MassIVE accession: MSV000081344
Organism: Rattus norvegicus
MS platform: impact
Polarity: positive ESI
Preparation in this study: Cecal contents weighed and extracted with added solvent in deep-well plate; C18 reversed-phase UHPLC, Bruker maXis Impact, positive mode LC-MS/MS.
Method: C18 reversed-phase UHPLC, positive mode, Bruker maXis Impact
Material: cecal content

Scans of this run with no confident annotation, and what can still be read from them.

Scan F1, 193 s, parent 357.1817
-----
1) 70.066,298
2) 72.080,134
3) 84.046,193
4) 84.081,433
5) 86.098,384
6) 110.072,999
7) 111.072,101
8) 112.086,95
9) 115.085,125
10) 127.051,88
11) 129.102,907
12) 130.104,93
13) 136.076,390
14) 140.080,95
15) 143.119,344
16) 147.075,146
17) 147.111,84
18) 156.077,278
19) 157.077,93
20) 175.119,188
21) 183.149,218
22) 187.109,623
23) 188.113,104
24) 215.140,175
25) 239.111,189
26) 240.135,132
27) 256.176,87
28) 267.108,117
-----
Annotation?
Small ions: 156.077 C6H10N3O2+, 136.076 C8H10NO+, 84.081 C5H10N+. Commonly read as 136.076 (tyrosine immonium), 84.081 (lysine or pipecolate immonium), though other structures fit. No formula scored well. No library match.

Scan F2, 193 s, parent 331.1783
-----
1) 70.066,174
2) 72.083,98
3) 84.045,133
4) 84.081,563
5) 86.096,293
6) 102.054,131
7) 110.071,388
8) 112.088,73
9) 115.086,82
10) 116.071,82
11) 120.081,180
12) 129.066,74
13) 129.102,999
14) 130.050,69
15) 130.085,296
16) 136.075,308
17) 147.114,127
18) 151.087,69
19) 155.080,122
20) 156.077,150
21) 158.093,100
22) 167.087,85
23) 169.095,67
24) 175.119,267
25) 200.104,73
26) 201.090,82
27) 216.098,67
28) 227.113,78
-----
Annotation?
Small ions: 136.075 C8H10NO+, 129.102 C6H13N2O+, 129.066 C5H9N2O2+, 120.081 C8H10N+, 116.071 C5H10NO2+, 115.086 C5H11N2O+, 110.071 C5H8N3+, 86.096 C5H12N+, 84.081 C5H10N+, 84.045 C4H6NO+. Commonly read as 136.075 (tyrosine immonium), 120.081 (phenylalanine immonium), 110.071 (histidine immonium), though other structures fit. No formula scored well. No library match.

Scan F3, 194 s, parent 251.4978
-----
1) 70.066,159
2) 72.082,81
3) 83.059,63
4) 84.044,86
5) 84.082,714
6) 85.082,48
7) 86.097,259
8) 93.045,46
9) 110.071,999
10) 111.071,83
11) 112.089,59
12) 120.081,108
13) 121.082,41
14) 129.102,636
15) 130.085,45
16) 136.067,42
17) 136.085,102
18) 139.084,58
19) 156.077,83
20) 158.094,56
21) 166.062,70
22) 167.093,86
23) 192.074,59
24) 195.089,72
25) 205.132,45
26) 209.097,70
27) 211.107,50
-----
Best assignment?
No formula scored well. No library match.

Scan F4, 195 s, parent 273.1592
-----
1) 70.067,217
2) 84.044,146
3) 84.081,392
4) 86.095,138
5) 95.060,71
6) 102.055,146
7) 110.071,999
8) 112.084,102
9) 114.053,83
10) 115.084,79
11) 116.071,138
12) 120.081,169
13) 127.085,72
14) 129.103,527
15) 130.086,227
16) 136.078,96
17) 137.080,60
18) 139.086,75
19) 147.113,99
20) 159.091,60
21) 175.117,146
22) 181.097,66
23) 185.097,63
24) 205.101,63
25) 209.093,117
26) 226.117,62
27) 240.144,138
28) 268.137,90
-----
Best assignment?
Small ions: 159.091 C10H11N2+, 147.113 C6H15N2O2+, 120.081 C8H10N+, 110.071 C5H8N3+, 102.055 C4H8NO2+, 95.060 C5H7N2+, 84.081 C5H10N+, 84.044 C4H6NO+. Commonly read as 120.081 (phenylalanine immonium), 110.071 (histidine immonium), 84.081 (lysine or pipecolate immonium), though other structures fit. No formula scored well. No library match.

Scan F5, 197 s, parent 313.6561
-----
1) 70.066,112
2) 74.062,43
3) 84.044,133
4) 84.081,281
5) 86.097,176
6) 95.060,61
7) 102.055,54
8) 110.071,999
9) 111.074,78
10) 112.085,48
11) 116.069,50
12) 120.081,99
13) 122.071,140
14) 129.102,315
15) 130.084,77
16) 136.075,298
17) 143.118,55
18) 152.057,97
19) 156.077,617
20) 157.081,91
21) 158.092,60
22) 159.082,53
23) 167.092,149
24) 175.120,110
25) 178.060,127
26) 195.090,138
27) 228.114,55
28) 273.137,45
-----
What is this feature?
Small ions: 110.071 C5H8N3+, 102.055 C4H8NO2+, 84.081 C5H10N+, 84.044 C4H6NO+. Commonly read as 110.071 (histidine immonium), 84.081 (lysine or pipecolate immonium), though other structures fit. No formula scored well. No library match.

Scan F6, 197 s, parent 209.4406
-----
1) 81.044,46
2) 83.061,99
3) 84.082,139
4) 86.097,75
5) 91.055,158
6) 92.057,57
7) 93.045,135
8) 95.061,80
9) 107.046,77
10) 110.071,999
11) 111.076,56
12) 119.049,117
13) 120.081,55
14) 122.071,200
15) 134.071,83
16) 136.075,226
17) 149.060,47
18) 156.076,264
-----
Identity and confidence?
No formula scored well. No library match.

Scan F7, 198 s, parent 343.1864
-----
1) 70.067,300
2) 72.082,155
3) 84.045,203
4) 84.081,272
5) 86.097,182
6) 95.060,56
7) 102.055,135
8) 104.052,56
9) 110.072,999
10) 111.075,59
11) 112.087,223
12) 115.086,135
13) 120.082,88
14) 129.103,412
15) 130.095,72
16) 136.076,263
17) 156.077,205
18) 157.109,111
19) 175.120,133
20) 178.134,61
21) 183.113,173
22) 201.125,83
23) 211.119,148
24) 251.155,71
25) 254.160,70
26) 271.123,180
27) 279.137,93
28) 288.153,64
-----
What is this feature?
Small ions: 157.109 C6H13N4O+, 156.077 C6H10N3O2+, 136.076 C8H10NO+, 115.086 C5H11N2O+, 112.087 C5H10N3+, 110.072 C5H8N3+, 102.055 C4H8NO2+, 95.060 C5H7N2+, 86.097 C5H12N+, 84.081 C5H10N+, 84.045 C4H6NO+. Commonly read as 136.076 (tyrosine immonium), 110.072 (histidine immonium), 86.097 (leucine or isoleucine immonium), though other structures fit. No formula scored well. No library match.

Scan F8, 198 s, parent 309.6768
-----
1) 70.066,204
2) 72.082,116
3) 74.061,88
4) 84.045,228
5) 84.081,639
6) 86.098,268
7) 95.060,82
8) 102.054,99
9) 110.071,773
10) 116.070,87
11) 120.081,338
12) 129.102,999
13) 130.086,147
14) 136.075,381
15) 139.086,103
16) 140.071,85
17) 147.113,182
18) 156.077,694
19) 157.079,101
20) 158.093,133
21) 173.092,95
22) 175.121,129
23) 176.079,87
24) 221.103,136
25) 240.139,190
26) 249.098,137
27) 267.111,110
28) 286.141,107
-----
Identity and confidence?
Small ions: 102.054 C4H8NO2+, 95.060 C5H7N2+, 84.081 C5H10N+, 84.045 C4H6NO+. Commonly read as 84.081 (lysine or pipecolate immonium), 84.045 (glutamate or glutamine fragment), though other structures fit. No formula scored well. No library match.

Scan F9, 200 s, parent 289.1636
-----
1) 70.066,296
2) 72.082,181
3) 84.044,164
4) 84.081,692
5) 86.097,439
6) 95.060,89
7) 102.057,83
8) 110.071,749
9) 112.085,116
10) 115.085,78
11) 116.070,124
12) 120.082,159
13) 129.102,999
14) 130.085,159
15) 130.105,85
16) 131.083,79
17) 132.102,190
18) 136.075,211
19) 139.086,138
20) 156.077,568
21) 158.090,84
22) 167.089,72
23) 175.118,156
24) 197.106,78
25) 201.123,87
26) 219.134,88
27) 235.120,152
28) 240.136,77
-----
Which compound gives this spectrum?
Small ions: 156.077 C6H10N3O2+, 129.102 C6H13N2O+, 116.070 C5H10NO2+, 110.071 C5H8N3+, 95.060 C5H7N2+. Commonly read as 110.071 (histidine immonium), though other structures fit. No formula scored well. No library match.

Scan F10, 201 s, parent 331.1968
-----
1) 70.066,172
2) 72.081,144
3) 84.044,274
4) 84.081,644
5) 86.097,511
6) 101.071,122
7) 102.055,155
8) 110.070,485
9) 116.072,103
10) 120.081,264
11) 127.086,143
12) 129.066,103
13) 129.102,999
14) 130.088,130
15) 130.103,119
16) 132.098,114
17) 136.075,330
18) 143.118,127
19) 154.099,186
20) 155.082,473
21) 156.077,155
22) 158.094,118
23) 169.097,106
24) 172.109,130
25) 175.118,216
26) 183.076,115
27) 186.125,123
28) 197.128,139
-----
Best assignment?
Small ions: 169.097 C8H13N2O2+, 143.118 C7H15N2O+, 136.075 C8H10NO+, 129.102 C6H13N2O+, 129.066 C5H9N2O2+, 120.081 C8H10N+, 102.055 C4H8NO2+, 101.071 C4H9N2O+, 86.097 C5H12N+, 84.081 C5H10N+, 84.044 C4H6NO+, 72.081 C4H10N+. Commonly read as 136.075 (tyrosine immonium), 120.081 (phenylalanine immonium), 86.097 (leucine or isoleucine immonium), though other structures fit. No formula scored well. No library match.

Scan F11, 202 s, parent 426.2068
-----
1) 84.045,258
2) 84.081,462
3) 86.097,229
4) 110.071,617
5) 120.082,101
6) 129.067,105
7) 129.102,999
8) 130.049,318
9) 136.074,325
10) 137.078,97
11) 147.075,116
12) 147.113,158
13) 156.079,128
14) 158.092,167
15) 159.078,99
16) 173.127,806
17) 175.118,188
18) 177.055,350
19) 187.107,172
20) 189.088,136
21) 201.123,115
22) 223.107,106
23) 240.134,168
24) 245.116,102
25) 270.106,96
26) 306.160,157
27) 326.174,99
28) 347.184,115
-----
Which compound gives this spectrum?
Small ions: 158.092 C6H12N3O2+, 147.113 C6H15N2O2+, 130.049 C5H8NO3+, 129.102 C6H13N2O+, 110.071 C5H8N3+, 84.081 C5H10N+. Commonly read as 110.071 (histidine immonium), 84.081 (lysine or pipecolate immonium), though other structures fit. No formula scored well. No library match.

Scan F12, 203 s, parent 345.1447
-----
1) 70.066,62 = C4H8N+
2) 84.045,79 = C4H6NO+
3) 84.081,109 = C5H10N+
4) 86.097,63 = C5H12N+
5) 91.054,86 = C7H7+
6) 102.055,52 = C4H8NO2+
7) 110.071,108
8) 119.049,143 = C8H7O+
9) 126.054,59 = C6H8NO2+
10) 129.102,186 = C6H13N2O+
11) 132.101,59
12) 136.076,999 = C8H10NO+
13) 137.078,107
14) 171.078,44
15) 175.119,70
16) 189.087,64 = C7H13N2O4+ (C11H8O lost)
-----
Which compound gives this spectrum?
Tentatively Tyr-Tyr, NC(Cc1ccc(O)cc1)C(=O)NC(Cc1ccc(O)cc1)C(=O)O or a related isomer (C18H20N2O5, [M+H]+). Likely class: Carboxylic acids and derivatives.
Chance of each structure for C18H20N2O5 [M+H]+: Tyr-Tyr, NC(Cc1ccc(O)cc1)C(=O)NC(Cc1ccc(O)cc1)C(=O)O 0.50 | NC(Cc1ccc(O)cc1)C(=O)OC(=O)C(N)Cc1ccc(O)cc1 0.04 | none of these 0.46

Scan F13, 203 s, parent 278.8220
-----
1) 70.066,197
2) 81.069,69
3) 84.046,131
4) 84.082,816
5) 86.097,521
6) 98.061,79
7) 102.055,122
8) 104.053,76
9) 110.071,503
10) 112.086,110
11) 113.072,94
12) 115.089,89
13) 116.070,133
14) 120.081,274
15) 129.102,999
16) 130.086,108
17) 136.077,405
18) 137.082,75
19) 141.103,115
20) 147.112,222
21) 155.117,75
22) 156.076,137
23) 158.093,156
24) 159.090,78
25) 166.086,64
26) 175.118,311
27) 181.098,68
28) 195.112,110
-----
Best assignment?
No formula scored well. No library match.

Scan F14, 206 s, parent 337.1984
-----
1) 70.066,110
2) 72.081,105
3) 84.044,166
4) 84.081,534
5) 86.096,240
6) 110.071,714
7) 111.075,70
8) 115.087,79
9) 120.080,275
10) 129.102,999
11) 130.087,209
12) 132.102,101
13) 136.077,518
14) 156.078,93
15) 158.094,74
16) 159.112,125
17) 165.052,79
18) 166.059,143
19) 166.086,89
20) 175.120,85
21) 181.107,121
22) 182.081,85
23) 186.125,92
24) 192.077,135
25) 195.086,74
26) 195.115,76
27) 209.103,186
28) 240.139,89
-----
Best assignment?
Small ions: 159.112 C7H15N2O2+, 132.102 C6H14NO2+, 129.102 C6H13N2O+, 115.087 C5H11N2O+, 110.071 C5H8N3+, 86.096 C5H12N+, 84.081 C5H10N+, 70.066 C4H8N+. Commonly read as 110.071 (histidine immonium), 86.096 (leucine or isoleucine immonium), 84.081 (lysine or pipecolate immonium), though other structures fit. No formula scored well. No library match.

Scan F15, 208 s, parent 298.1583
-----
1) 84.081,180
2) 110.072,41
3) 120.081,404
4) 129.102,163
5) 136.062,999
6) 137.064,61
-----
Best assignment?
Small ions: 129.102 C6H13N2O+, 120.081 C8H10N+, 84.081 C5H10N+. Commonly read as 120.081 (phenylalanine immonium), 84.081 (lysine or pipecolate immonium), though other structures fit. No formula scored well. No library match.

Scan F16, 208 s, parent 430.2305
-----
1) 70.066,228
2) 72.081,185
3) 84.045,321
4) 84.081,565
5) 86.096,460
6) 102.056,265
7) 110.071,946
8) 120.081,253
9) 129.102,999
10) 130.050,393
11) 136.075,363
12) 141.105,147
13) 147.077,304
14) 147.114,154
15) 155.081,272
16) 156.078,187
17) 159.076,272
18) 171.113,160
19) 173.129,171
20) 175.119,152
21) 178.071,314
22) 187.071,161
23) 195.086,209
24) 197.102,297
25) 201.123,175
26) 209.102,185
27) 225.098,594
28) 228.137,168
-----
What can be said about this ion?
Small ions: 173.129 C8H17N2O2+, 171.113 C8H15N2O2+, 159.076 C6H11N2O3+, 147.077 C5H11N2O3+, 136.075 C8H10NO+, 130.050 C5H8NO3+, 129.102 C6H13N2O+, 120.081 C8H10N+, 86.096 C5H12N+, 84.081 C5H10N+, 72.081 C4H10N+. Commonly read as 136.075 (tyrosine immonium), 120.081 (phenylalanine immonium), 86.096 (leucine or isoleucine immonium), though other structures fit. No formula scored well. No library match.

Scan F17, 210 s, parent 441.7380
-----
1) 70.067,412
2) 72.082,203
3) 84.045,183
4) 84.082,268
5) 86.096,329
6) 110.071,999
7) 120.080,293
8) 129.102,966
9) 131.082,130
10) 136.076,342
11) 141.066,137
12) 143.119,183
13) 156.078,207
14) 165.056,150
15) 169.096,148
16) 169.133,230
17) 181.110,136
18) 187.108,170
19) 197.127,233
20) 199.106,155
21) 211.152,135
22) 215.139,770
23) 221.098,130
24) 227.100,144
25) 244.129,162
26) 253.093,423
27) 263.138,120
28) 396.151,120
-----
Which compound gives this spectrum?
Small ions: 141.066 C6H9N2O2+, 136.076 C8H10NO+, 131.082 C5H11N2O2+, 129.102 C6H13N2O+, 110.071 C5H8N3+, 86.096 C5H12N+, 84.045 C4H6NO+. Commonly read as 136.076 (tyrosine immonium), 110.071 (histidine immonium), 86.096 (leucine or isoleucine immonium), though other structures fit. No formula scored well. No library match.

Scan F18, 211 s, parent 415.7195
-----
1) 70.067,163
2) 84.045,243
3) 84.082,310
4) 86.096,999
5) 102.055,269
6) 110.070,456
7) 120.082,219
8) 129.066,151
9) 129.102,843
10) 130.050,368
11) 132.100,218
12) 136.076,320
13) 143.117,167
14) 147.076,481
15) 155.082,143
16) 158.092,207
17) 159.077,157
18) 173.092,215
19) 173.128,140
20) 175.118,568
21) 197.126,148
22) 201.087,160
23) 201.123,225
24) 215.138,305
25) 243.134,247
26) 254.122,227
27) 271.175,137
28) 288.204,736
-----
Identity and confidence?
Small ions: 173.092 C7H13N2O3+, 158.092 C6H12N3O2+, 155.082 C7H11N2O2+, 147.076 C5H11N2O3+, 136.076 C8H10NO+, 130.050 C5H8NO3+, 129.102 C6H13N2O+, 129.066 C5H9N2O2+, 102.055 C4H8NO2+, 86.096 C5H12N+. Commonly read as 136.076 (tyrosine immonium), 86.096 (leucine or isoleucine immonium), though other structures fit. No formula scored well. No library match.

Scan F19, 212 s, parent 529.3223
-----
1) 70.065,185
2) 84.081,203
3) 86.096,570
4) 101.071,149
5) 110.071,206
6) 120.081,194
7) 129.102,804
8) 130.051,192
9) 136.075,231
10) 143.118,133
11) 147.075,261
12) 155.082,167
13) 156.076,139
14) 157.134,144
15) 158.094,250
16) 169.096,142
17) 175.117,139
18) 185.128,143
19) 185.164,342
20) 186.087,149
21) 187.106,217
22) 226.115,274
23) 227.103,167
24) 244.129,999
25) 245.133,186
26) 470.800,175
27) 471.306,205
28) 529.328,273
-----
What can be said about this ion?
Small ions: 155.082 C7H11N2O2+, 143.118 C7H15N2O+, 136.075 C8H10NO+, 129.102 C6H13N2O+, 120.081 C8H10N+, 110.071 C5H8N3+, 101.071 C4H9N2O+, 86.096 C5H12N+, 84.081 C5H10N+, 70.065 C4H8N+. Commonly read as 136.075 (tyrosine immonium), 120.081 (phenylalanine immonium), 110.071 (histidine immonium), though other structures fit. No formula scored well. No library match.
